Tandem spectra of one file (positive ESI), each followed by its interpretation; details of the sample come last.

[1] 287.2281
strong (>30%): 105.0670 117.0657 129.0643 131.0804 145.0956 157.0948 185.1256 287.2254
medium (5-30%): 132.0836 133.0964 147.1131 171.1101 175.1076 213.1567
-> Unknown. tR 8.6 min.

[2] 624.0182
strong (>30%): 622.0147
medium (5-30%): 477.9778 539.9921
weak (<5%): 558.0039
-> Likely inorganic or metal-containing ion. tR 9.8 min.

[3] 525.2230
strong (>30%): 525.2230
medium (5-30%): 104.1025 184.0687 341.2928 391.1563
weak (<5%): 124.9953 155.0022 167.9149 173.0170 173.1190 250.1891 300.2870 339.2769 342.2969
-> Unknown. tR 8.7 min.

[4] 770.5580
strong (>30%): 184.0693
medium (5-30%): 124.9989 133.1006 [C10H13+] 135.1140 146.9797 185.0726 203.1743 341.2974 342.2993 627.5242 628.5256 629.5405 [C39H74NaO4+] 630.5390 711.5316 [C41H76O7P+ (loss of H6NNaO)]
-> Best ion formula, uncertain: C41H82NNaO8P+. This ion alone may not settle the call. tR 9.0 min.

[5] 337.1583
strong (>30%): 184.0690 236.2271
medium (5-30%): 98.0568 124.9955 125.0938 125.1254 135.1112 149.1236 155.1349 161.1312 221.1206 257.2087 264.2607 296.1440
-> Small ions: 161.1312 C12H17+, 135.1112 C5H15N2O2+. tR 9.8 min.

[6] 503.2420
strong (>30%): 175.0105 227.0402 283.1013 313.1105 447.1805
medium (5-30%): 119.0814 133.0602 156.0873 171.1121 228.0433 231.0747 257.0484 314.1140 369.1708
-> Precursor loses C4H8 to 447.1805. tR 8.7 min.

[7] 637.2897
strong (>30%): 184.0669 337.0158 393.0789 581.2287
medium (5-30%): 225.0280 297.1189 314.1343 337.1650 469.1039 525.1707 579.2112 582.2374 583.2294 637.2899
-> Precursor loses C4H8 to 581.2287. tR 9.8 min.

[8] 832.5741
strong (>30%): 184.0720
medium (5-30%): 146.9805 [C2H5NaO4P+] 185.0772 627.5278 649.5108 650.5159 651.4562 773.5095 [C43H75NaO8P+ (loss of C3H9N)] 775.4465 775.5152 [C43H77NaO8P+ (loss of C3H7N)] 832.5781 [C46H84NNaO8P+ (precursor)]
weak (<5%): 651.5286
-> Best ion formula, uncertain: C46H84NNaO8P+. tR 9.4 min.

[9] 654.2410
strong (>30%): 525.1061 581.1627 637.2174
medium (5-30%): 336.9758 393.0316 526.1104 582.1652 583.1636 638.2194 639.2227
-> Formula candidates: C33H37FN3O10+ (score 0.23, explains 89%). tR 9.7 min.

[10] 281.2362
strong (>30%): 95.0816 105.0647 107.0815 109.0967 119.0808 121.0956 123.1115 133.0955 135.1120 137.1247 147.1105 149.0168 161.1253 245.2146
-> Precursor loses 2 H2O to 245.2146. tR 8.7 min.

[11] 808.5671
strong (>30%): 146.9786 [C3HNO6+•] 184.0692 625.5037 808.5656 [C42H83NO11P+ (precursor)]
medium (5-30%): 603.5217 604.5264 626.5068 749.4934 [C39H74O11P+ (loss of C3H9N)] 750.4933 751.4995
weak (<5%): 627.5148 [C37H71O7+]
-> Best ion formula, uncertain: C42H83NO11P+. A better scan would help confirm this. tR 9.9 min.
Candidates, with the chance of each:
- CCCCCCCCCCCCCCCC(=O)OCC(COP(=O)([O-])OCC[N+](C)(C)C)OC(=O)CCCCCCCC1OOC(CCCCCCCC)O1 as [M+H]+ (0.29)
- CCCCCCCCCCCCCCCC(=O)OCC(COP(=O)(O)OCC[N+](C)(C)C)OC(=O)CCCCCCCC1OOOC1CCCCCCCC as [M]+ (0.03)
- something else (0.68)

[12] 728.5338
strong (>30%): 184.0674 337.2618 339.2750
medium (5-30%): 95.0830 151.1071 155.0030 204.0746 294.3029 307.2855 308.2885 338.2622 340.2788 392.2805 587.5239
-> Not annotated. tR 9.6 min.

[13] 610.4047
strong (>30%): 425.3987 [C27H53O3+] 426.4005
medium (5-30%): 98.9844 [H4O4P+] 106.0486 [C3H8NO3+] 123.1150 [C9H15+] 155.0113 173.0204 [C3H10O6P+] 184.0714 301.1371 351.3658 427.3999 438.3927 [C27H52NO3+] 440.4433 [C28H58NO2+] 592.3826
-> Likely the lipid LPS 24:0 (C30H60NO9P, [M+H]+). tR 9.4 min.

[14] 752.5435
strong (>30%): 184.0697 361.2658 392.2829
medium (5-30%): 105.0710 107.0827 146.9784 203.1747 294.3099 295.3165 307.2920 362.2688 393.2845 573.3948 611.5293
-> No confident match or formula. tR 8.6 min.

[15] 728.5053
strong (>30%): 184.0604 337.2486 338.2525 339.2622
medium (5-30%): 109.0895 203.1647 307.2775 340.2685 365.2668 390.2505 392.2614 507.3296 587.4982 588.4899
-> No annotation. tR 9.5 min.

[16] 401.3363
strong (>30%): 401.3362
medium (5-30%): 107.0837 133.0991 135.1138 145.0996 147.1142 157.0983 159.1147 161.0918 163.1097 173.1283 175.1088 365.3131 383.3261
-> Best ion formula, uncertain: C22H45N2O4+. The call may need more than this one scan. tR 9.6 min.

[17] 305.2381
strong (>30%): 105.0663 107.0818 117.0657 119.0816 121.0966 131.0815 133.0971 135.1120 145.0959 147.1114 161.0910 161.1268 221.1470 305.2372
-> Unknown. tR 8.6 min.

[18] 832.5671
strong (>30%): 184.0708
medium (5-30%): 146.9796 [C3HNO6+•] 185.0736 649.5073 650.5123 830.5442 832.5709 [C44H83NO11P+ (precursor)]
weak (<5%): 329.1721 774.5107 829.5278
-> C44H83NO11P+; most likely C44H82NO11P as [M+H]+. No structure assigned. tR 9.0 min.
Candidates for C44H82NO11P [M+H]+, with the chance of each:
- p-isopgf2-pc, CCCCCCCCCCCCCCCC(=O)OCC(COP(=O)([O-])OCC[N+](C)(C)C)OC(=O)CCCC=CCC1C(O)CC(O)C1C=CC(O)CCCCC (0.21)
- something else (0.79)

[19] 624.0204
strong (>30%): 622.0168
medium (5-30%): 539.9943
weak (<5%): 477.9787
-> Likely inorganic or metal-containing ion. A better scan would help confirm this. tR 8.7 min.

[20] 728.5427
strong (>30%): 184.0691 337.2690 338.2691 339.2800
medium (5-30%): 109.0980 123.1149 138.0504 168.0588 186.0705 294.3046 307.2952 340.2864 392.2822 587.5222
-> Precursor loses C2H8NO4P to 587.5222. tR 8.9 min.

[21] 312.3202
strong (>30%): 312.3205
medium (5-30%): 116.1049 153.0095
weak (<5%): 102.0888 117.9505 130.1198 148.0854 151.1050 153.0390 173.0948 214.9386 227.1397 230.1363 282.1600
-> Unknown. tR 10.1 min.

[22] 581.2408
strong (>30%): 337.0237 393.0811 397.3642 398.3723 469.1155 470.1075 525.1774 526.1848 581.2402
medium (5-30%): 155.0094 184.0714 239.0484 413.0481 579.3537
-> Precursor loses C4H8 to 525.1774. tR 8.3 min.

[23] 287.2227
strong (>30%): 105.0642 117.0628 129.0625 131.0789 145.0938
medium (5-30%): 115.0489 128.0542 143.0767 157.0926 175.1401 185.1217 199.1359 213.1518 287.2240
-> Not annotated. tR 8.6 min.

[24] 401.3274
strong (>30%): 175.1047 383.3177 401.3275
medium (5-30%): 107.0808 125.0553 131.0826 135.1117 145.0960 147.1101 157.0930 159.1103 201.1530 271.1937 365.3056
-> Precursor loses H2O to 383.3177, 2 H2O to 365.3056. Small ions: 145.0960 C6H13N2O2+, 135.1117 C5H15N2O2+. tR 9.5 min.

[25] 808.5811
strong (>30%): 146.9811 [C2H5NaO4P+] 184.0721 625.5147 749.5068 [C41H75NaO8P+ (loss of C3H9N)] 808.5807 [C44H84NNaO8P+ (precursor)]
medium (5-30%): 465.2356 [C23H39NaO6P+] 603.5323 604.5358 626.5171 627.4567 627.5187 750.5093 751.5098
-> Composition C44H84NNaO8P+; not identified further. tR 9.4 min.

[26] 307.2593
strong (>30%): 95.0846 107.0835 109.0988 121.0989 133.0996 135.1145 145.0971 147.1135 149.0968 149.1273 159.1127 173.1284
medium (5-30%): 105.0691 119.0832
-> Small ions: 149.1273 C6H17N2O2+, 105.0691 C8H9+, 95.0846 C7H11+. tR 9.0 min.

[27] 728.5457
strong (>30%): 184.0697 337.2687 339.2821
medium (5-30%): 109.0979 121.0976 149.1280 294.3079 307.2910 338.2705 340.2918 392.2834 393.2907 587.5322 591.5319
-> No annotation. tR 10.1 min.

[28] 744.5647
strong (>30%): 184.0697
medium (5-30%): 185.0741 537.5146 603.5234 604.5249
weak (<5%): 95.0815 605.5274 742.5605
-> A weak lead: SM 35:4;O3, C40H75N2O7P, [M+NH4]+. tR 9.9 min.

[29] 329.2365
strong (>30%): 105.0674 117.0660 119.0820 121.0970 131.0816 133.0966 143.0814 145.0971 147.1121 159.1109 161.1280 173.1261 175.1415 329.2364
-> Not annotated. tR 8.5 min.

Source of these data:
Source: Homo sapiens
Mass spectrometer: maXis
Sample metadata: material: gastrointestinal mucosal biopsy or stool; method: organic extract, maXis
Title: Human dataset
Accession: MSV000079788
